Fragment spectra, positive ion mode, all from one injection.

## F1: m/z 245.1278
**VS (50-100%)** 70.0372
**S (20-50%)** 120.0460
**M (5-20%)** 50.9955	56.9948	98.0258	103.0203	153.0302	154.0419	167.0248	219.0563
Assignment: Tentative composition C14H17N2O2+. A better scan would help confirm this. Much of the strong signal is not assigned to this ion. Elutes at 1.3 min.

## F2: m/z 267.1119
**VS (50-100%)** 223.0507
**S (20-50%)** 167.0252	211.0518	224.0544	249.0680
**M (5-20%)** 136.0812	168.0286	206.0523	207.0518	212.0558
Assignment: Tentative composition C16H15N2O2+. A better scan would help confirm this. Elutes at 1.3 min.

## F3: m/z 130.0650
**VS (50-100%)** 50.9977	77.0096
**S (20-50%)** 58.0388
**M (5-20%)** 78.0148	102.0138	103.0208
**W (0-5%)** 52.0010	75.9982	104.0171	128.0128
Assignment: Composition C9H8N+; not identified further. A better scan would help confirm this. Much of the strong signal is not assigned to this ion. Elutes at 1.3 min.

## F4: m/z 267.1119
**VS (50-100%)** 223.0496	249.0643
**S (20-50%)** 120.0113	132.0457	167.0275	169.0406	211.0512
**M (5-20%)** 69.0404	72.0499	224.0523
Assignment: Tentative composition C16H15N2O2+. A better scan would help confirm this. Elutes at 1.3 min.

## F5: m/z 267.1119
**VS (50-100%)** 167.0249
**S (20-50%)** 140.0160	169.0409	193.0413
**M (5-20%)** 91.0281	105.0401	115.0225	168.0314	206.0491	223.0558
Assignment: Tentative composition C16H15N2O2+. A better scan would help confirm this. Elutes at 1.3 min.

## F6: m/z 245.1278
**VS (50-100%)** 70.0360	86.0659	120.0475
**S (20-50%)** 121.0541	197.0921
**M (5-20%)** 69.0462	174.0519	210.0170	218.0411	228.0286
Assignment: Tentative composition C14H17N2O2+. Much of the strong signal is not assigned to this ion. Elutes at 1.3 min.

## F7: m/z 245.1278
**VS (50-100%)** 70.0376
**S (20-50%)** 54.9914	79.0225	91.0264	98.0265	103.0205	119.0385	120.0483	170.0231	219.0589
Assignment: Tentative composition C14H17N2O2+. A better scan would help confirm this. Much of the strong signal is not assigned to this ion. Elutes at 1.3 min.

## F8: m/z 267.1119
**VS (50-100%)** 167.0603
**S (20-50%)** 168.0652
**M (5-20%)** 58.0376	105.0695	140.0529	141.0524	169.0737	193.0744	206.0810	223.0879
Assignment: Tentative composition C16H15N2O2+. Elutes at 1.4 min.
Peak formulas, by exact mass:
  105.0695 C8H9+
  167.0603 C11H7N2+
  193.0744 C13H9N2+
  223.0879 C14H11N2O+

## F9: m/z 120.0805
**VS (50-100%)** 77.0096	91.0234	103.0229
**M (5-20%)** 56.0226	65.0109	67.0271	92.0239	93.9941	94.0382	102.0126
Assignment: Tentative composition C8H10N+. Much of the strong signal is not assigned to this ion. Elutes at 1.4 min.

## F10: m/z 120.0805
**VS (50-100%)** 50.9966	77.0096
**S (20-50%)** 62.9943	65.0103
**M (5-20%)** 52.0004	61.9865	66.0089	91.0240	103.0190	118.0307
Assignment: Tentative composition C8H10N+. A better scan would help confirm this. Much of the strong signal is not assigned to this ion. Elutes at 1.4 min.

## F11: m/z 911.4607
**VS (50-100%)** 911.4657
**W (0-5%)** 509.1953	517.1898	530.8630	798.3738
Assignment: [M+Na]+ of C46H64N8O10; a weak lead is CCC(C)C(NC(=O)C1CCCN1C(=O)CNC(=O)C1CCCN1C(=O)C(Cc1ccccc1)NC(=O)C1CCCN1C(=O)C(Cc1ccc(O)cc1)NC(=O)C(N)C(C)C)C(=O)O or something close to it. Likely class: Carboxylic acids and derivatives. This ion alone may not settle the call. Elutes at 1.4 min.

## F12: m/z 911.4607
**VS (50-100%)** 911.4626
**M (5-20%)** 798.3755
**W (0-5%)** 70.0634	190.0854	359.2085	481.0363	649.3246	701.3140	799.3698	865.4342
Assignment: C46H64N8NaO10+; most likely C46H64N8O10 as [M+Na]+. No structure assigned. Likely class: Carboxylic acids and derivatives. This ion alone may not settle the call. Elutes at 1.4 min.
Peak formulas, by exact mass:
  70.0634 C4H8N+
  190.0854 C11H12NO2+
  911.4626 C46H64N8NaO10+ precursor

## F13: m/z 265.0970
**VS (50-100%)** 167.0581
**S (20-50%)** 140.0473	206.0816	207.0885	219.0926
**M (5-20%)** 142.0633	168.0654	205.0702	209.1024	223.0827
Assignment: Tentative composition C16H13N2O2+. Elutes at 1.4 min.
Chance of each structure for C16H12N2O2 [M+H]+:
  Perlolyrine, OCc1ccc(-c2nccc3c2[nH]c2ccccc23)o1 (49%)
  none of these (51%)
Peak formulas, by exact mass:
  142.0633 C10H8N+
  167.0581 C11H7N2+
  219.0926 C15H11N2+

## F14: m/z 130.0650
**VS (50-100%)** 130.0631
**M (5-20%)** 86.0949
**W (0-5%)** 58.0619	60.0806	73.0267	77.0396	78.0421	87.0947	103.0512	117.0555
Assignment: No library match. No confident formula. Elutes at 1.4 min.

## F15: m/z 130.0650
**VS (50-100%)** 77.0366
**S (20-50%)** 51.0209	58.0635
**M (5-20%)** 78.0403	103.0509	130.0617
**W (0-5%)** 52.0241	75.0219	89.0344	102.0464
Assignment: Composition C9H8N+; not identified further. A better scan would help confirm this. Much of the strong signal is not assigned to this ion. Elutes at 1.4 min.

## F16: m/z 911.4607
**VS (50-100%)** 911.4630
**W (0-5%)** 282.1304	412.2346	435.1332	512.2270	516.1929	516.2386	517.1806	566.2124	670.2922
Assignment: Tentative composition C46H64N8NaO10+. This ion alone may not settle the call. Elutes at 1.4 min.

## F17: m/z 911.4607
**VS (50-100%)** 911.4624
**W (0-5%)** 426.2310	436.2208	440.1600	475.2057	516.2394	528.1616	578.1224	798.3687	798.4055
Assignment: Tentative composition C46H64N8NaO10+. This ion alone may not settle the call. Elutes at 1.4 min.

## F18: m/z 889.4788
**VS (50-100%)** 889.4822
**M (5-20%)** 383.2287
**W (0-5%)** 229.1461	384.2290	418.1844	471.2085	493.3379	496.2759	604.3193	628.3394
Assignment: [M+H]+ of C46H64N8O10; a weak lead is CCC(C)C(NC(=O)C1CCCN1C(=O)CNC(=O)C1CCCN1C(=O)C(Cc1ccccc1)NC(=O)C1CCCN1C(=O)C(Cc1ccc(O)cc1)NC(=O)C(N)C(C)C)C(=O)O or something close to it. Likely class: Carboxylic acids and derivatives. A better scan would help confirm this. Elutes at 1.4 min.
Chance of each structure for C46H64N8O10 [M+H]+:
  CCC(C)C(NC(=O)C1CCCN1C(=O)CNC(=O)C1CCCN1C(=O)C(Cc1ccccc1)NC(=O)C1CCCN1C(=O)C(Cc1ccc(O)cc1)NC(=O)C(N)C(C)C)C(=O)O (34%)
  none of these (66%)

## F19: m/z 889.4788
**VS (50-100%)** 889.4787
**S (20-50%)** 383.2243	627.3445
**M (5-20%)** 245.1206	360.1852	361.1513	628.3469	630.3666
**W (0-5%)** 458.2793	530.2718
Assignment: Tentative composition C46H65N8O10+. Elutes at 1.4 min.
Chance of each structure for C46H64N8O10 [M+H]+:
  CCC(C)C(NC(=O)C1CCCN1C(=O)CNC(=O)C1CCCN1C(=O)C(Cc1ccccc1)NC(=O)C1CCCN1C(=O)C(Cc1ccc(O)cc1)NC(=O)C(N)C(C)C)C(=O)O (18%)
  none of these (82%)

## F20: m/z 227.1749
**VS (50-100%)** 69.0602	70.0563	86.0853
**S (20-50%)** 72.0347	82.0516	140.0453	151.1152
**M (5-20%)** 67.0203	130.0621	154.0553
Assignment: Tentative composition C12H23N2O2+. A better scan would help confirm this. Much of the strong signal is not assigned to this ion. Elutes at 1.4 min.

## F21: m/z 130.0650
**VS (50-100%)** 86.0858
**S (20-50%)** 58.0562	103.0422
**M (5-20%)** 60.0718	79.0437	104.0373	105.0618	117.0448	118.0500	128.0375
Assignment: Composition C9H8N+; not identified further. A better scan would help confirm this. Elutes at 1.4 min.

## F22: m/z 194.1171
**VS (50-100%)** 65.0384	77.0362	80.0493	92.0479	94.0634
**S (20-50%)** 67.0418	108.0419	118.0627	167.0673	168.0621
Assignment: C11H16NO2+; most likely C11H15NO2 as [M+H]+. No structure assigned. Elutes at 1.5 min.
Peak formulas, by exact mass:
  65.0384 C5H5+
  80.0493 C5H6N+
  92.0479 C6H6N+
  94.0634 C6H8N+

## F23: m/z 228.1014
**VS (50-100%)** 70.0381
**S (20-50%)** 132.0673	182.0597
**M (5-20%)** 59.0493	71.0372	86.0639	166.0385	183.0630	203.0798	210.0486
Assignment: Tentative composition C14H14NO2+. A better scan would help confirm this. Elutes at 1.5 min.

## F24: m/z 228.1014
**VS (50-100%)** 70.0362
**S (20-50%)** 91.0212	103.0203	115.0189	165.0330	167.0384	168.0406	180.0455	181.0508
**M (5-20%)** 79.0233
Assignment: Tentative composition C14H14NO2+. A better scan would help confirm this. Much of the strong signal is not assigned to this ion. Elutes at 1.5 min.

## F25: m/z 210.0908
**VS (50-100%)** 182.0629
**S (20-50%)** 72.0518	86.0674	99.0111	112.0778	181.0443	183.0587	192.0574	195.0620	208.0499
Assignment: Tentative composition C14H12NO+. This ion alone may not settle the call. Elutes at 1.5 min.

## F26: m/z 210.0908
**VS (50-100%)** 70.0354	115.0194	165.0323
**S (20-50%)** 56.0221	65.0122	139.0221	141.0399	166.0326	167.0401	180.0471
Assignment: Tentative composition C14H12NO+. This ion alone may not settle the call. Much of the strong signal is not assigned to this ion. Elutes at 1.5 min.

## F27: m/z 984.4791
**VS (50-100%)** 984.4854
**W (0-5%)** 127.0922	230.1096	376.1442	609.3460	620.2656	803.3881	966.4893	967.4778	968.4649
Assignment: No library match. No confident formula. Elutes at 1.6 min.

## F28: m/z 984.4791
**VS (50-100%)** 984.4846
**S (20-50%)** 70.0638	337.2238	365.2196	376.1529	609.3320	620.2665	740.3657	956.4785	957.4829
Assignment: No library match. No confident formula. Neutral losses: CO to 956.4785. Low-mass fragments fit 70.0638 C4H8N+. Often a marker: 70.0638 (proline immonium); isomers are possible. Elutes at 1.6 min.

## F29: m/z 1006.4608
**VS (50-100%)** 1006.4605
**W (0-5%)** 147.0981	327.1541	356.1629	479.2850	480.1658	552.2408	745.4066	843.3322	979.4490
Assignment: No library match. No confident formula. Neutral losses: HCN to 979.4490. Elutes at 1.6 min.

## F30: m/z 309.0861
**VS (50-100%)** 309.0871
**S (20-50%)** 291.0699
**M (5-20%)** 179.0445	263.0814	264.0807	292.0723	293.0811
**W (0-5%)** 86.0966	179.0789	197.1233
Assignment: Tentative composition C17H13N2O4+. A better scan would help confirm this. Elutes at 1.6 min.

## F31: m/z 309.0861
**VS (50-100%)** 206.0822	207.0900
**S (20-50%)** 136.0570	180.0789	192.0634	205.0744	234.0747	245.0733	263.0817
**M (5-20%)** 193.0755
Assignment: Tentative composition C17H13N2O4+. Elutes at 1.6 min.

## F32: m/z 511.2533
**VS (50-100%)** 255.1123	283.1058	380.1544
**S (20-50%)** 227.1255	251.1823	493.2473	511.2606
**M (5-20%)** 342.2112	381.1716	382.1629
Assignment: Tentative composition C27H35N4O6+. Elutes at 1.6 min.
Peak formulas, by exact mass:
  255.1123 C15H15N2O2+
  283.1058 C16H15N2O3+
  382.1629 C22H24NO5+
  493.2473 C27H33N4O5+

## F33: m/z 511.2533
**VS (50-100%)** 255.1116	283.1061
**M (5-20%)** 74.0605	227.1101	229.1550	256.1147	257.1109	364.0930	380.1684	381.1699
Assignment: C27H35N4O6+; most likely C27H34N4O6 as [M+H]+. No structure assigned. A better scan would help confirm this. Elutes at 1.6 min.
Peak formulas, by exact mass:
  74.0605 C3H8NO+
  229.1550 C11H21N2O3+
  255.1116 C15H15N2O2+
  257.1109 C11H17N2O5+
  283.1061 C16H15N2O3+

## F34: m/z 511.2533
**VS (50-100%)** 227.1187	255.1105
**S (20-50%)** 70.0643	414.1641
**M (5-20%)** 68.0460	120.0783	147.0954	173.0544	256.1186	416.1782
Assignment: C27H35N4O6+; most likely C27H34N4O6 as [M+H]+. No structure assigned. A better scan would help confirm this. Elutes at 1.6 min.
Peak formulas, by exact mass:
  70.0643 C4H8N+
  173.0544 C6H9N2O4+
  227.1187 C14H15N2O+
  256.1186 C12H18NO5+
  414.1641 C21H24N3O6+
  416.1782 C21H26N3O6+

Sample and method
Organism: Antarctic bacteria
MS platform: Agilent QTOF
Study: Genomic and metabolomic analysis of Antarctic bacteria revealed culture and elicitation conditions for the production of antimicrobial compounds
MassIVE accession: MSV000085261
